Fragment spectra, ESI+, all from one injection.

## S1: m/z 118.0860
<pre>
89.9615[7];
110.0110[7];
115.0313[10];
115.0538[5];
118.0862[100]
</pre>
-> Ion formula C5H12NO2+; adduct and structure open. Retention 274 s.

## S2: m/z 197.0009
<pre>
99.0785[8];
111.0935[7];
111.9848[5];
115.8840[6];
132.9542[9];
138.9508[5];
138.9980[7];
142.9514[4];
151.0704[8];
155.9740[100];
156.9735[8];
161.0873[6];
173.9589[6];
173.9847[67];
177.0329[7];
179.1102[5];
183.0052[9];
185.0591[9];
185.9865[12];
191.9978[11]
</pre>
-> Likely inorganic or metal-containing ion. Estimated probability 0.80. Retention 277 s.

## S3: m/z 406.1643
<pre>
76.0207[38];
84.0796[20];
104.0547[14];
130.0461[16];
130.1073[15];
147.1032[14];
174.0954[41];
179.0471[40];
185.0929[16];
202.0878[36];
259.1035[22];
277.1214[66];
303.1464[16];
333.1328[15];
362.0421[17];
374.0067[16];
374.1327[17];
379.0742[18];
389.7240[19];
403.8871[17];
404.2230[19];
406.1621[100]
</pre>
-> Precursor loses C5H7NO3 to 277.1214. Small ions: 84.0796 C5H10N+. Commonly read as 84.0796 (lysine or pipecolate immonium), though other structures fit. Retention 281 s.

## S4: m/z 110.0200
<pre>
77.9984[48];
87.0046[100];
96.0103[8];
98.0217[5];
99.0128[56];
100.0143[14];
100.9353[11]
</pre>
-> Reads as magnesium adduct ion (MgC2H4N3O+). A better scan would help confirm this. Estimated probability 0.89. Retention 269 s.

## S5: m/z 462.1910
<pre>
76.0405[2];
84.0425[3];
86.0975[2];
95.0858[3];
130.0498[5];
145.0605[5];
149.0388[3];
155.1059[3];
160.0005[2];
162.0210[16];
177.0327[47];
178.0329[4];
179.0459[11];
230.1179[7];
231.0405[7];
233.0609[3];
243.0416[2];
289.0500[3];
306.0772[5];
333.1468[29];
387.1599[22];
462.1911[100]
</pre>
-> Ion C19H32N3O8S+, likely [M+H]+ of C19H31N3O8S; structure open. Estimated probability 0.82. Retention 288 s.
Fragment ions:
- m/z 95.0858 C7H11+
- m/z 130.0498 C5H8NO3+
- m/z 145.0605 C5H9N2O3+
- m/z 155.1059 C9H15O2+
- m/z 162.0210 C5H8NO3S+
- m/z 178.0329 C5H8NO6+
- m/z 230.1179 C14H16NO2+
- m/z 231.0405 C11H7N2O4+
- m/z 306.0772 C12H18O7S+•
- m/z 333.1468 C14H25N2O5S+
- m/z 387.1599 C16H25N3O8+•
- m/z 462.1911 C19H32N3O8S+ (precursor)

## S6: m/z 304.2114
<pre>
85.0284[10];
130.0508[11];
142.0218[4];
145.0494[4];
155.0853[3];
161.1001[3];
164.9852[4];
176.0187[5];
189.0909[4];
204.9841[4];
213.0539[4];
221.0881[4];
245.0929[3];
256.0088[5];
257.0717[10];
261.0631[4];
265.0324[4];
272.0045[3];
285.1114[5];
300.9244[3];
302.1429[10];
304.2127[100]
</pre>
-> Tentative composition C15H30NO5+. A better scan would help confirm this. Retention 268 s.

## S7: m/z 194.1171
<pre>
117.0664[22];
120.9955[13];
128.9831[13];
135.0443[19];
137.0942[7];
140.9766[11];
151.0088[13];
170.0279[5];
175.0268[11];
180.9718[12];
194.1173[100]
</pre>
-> Tentative composition C11H16NO2+. Retention 264 s.

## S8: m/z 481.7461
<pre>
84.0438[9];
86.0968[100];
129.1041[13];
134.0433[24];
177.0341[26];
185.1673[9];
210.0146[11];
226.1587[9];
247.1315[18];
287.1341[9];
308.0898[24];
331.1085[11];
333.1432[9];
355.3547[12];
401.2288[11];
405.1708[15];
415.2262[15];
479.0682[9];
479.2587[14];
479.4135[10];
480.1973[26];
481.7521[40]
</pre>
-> Small ions: 86.0968 C5H12N+, 84.0438 C4H6NO+. Commonly read as 86.0968 (leucine or isoleucine immonium), though other structures fit. Retention 264 s.

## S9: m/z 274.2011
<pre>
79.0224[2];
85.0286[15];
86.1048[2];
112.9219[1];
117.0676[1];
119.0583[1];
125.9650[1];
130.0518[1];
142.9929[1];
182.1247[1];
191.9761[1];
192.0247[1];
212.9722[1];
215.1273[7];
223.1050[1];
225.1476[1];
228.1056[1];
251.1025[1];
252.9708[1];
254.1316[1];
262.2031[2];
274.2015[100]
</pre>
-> Tentative composition C14H28NO4+. Estimated probability 0.75. Retention 292 s.
Fragment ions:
- m/z 85.0286 C4H5O2+
- m/z 215.1273 C11H19O4+ loss of C3H9N
- m/z 225.1476 C13H21O3+ loss of CH7NO
- m/z 274.2015 C14H28NO4+ (precursor)

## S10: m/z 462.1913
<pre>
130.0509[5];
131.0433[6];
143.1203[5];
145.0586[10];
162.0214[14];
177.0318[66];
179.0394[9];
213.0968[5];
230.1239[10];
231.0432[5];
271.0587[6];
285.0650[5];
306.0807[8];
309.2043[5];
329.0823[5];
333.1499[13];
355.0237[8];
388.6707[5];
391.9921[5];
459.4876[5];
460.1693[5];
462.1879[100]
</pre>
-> Ion C19H32N3O8S+, likely [M+H]+ of C19H31N3O8S; structure open. A better scan would help confirm this. Estimated probability 0.77. Retention 292 s.
Fragment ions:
- m/z 162.0214 C5H8NO3S+
- m/z 179.0394 C9H9NOS+•
- m/z 213.0968 C7H17O7+
- m/z 271.0587 C7H15N2O7S+
- m/z 309.2043 C18H29O4+
- m/z 329.0823 C18H17O4S+
- m/z 462.1879 C19H32N3O8S+ (precursor)

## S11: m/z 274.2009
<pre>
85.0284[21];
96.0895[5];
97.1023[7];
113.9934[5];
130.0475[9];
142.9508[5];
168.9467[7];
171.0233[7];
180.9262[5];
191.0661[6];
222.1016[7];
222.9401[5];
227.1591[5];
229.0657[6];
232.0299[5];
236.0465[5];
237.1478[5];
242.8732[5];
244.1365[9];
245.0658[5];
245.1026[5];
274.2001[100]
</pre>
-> Tentative composition C14H28NO4+. Retention 284 s.

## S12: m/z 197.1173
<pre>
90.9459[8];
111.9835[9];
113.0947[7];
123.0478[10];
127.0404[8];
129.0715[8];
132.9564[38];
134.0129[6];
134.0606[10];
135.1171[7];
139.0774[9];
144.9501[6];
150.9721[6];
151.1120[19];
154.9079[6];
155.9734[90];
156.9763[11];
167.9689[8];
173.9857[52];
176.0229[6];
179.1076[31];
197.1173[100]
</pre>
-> Ion formula C11H17O3+; adduct and structure open. Much of the strong signal is not assigned to this ion. Retention 269 s.

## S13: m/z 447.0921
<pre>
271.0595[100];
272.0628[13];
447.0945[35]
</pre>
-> Ion C21H19O11+, likely [M+H]+ of C21H18O11; structure open. A better scan would help confirm this. Estimated probability 0.84. Retention 272 s.
Fragment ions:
- m/z 271.0595 C15H11O5+
- m/z 447.0945 C21H19O11+ (precursor)
Ranked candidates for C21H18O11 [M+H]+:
- 0.15 O=C(O)C1OC(Oc2cc(O)c3c(=O)c(-c4ccc(O)cc4)coc3c2)C(O)C(O)C1O
- 0.85 something else

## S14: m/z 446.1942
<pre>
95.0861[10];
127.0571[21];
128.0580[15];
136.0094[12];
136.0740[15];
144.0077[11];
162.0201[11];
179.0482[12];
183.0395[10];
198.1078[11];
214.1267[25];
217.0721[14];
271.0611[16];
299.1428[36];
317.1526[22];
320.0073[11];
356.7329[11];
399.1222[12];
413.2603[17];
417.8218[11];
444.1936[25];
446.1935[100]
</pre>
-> Precursor loses C5H7NO3 to 317.1526. Small ions: 95.0861 C7H11+. Retention 289 s.

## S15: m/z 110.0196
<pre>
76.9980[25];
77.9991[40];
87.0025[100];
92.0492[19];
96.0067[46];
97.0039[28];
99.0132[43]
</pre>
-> Reads as magnesium adduct ion (MgC2H7O2Na+). Estimated probability 0.81. Retention 281 s.

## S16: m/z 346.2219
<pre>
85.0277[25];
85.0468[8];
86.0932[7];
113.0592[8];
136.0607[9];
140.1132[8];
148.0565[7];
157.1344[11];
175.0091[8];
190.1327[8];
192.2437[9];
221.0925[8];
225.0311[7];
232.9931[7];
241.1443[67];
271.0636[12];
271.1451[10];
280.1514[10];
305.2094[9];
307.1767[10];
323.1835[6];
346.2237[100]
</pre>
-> Small ions: 85.0277 C4H5O2+. Candidate ion formulas, none certain: C17H32NO6+ 0.18. Retention 270 s.

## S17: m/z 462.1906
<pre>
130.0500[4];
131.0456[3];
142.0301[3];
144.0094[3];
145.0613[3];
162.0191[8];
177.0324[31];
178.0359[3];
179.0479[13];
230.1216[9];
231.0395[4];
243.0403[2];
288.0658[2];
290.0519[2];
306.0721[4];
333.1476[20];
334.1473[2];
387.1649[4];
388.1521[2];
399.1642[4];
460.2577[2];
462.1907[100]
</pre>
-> Ion C19H32N3O8S+, likely [M+H]+ of C19H31N3O8S; structure open. Class: Carboxylic acids and derivatives. A better scan would help confirm this. Estimated probability 0.82. Retention 289 s.
Fragment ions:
- m/z 130.0500 C5H8NO3+
- m/z 131.0456 C4H7N2O3+
- m/z 145.0613 C5H9N2O3+
- m/z 230.1216 C11H20NO2S+
- m/z 231.0395 C11H7N2O4+
- m/z 243.0403 C12H7N2O4+
- m/z 333.1476 C14H25N2O5S+
- m/z 388.1521 C16H26N3O6S+ loss of C3H6O2
- m/z 462.1907 C19H32N3O8S+ (precursor)

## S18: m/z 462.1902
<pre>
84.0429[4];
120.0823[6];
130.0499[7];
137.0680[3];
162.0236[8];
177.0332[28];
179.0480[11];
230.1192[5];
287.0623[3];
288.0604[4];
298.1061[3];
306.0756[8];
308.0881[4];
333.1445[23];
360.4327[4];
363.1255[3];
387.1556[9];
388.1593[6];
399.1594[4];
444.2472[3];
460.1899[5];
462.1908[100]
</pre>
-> Tentative composition C19H32N3O8S+. Estimated probability 0.58. Retention 290 s.
Fragment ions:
- m/z 130.0499 C5H8NO3+
- m/z 162.0236 C8H6N2S+•
- m/z 230.1192 C11H20NO2S+
- m/z 287.0623 C11H13NO8+•
- m/z 308.0881 C10H18N3O6S+
- m/z 363.1255 C17H21N3O4S+•
- m/z 387.1556 C17H27N2O6S+ loss of C2H5NO2
- m/z 399.1594 C18H27N2O6S+ loss of CH5NO2
- m/z 462.1908 C19H32N3O8S+ (precursor)

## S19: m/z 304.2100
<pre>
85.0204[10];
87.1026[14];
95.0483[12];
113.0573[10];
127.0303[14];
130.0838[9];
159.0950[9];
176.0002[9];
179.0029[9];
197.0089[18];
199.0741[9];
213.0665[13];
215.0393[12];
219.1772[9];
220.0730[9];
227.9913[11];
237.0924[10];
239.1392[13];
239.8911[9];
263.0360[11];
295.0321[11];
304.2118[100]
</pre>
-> Tentative composition C15H30NO5+. A better scan would help confirm this. Much of the strong signal is not assigned to this ion. Retention 269 s.

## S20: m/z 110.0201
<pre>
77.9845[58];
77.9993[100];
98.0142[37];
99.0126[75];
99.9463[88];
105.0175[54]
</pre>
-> Reads as magnesium adduct ion (MgC2H4N3O+). A better scan would help confirm this. Estimated probability 0.81. Retention 293 s.

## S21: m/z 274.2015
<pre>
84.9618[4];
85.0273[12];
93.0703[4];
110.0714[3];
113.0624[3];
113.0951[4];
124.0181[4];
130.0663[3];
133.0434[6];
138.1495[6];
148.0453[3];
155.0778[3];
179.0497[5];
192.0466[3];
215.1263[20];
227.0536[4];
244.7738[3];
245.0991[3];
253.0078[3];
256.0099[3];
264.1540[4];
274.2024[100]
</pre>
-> Tentative composition C14H28NO4+. Retention 283 s.

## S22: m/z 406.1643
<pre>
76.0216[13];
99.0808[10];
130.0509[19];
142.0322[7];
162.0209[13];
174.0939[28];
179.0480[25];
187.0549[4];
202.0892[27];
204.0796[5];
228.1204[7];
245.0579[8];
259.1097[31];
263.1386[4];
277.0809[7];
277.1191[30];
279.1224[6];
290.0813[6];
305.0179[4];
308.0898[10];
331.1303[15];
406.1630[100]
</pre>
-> Tentative composition C16H28N3O7S+. Class: Carboxylic acids and derivatives. Estimated probability 0.58. Retention 279 s.
Fragment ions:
- m/z 76.0216 C2H6NS+
- m/z 99.0808 C6H11O+
- m/z 142.0322 C6H8NOS+
- m/z 162.0209 C5H8NO3S+
- m/z 174.0939 C8H16NOS+
- m/z 187.0549 C3H11N2O7+
- m/z 202.0892 C9H16NO2S+
- m/z 245.0579 C9H13N2O4S+
- m/z 259.1097 C11H19N2O3S+
- m/z 263.1386 C14H19N2O3+
- m/z 277.0809 C13H13N2O5+
- m/z 277.1191 C11H21N2O4S+
- m/z 308.0898 C10H18N3O6S+ loss of C6H10O
- m/z 331.1303 C14H23N2O5S+ loss of C2H5NO2
- m/z 406.1630 C16H28N3O7S+ (precursor)
Ranked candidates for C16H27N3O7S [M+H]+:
- 0.15 CCCC(CC=O)SCC(NC(=O)CCC(N)C(=O)O)C(=O)NCC(=O)O
- 0.06 CCC(=O)CC(C)SCC(NC(=O)CCC(N)C(=O)O)C(=O)NCC(=O)O
- 0.05 CCC(CC(C)=O)SCC(NC(=O)CCC(N)C(=O)O)C(=O)NCC(=O)O
- 0.04 CCCCCC(=O)NC(CCC(=O)NC(CS)C(=O)NCC(=O)O)C(=O)O
- 0.70 something else

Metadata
Source: Mus musculus
Mass spectrometer: maXis
Health: autism spectrum disorder model
Title: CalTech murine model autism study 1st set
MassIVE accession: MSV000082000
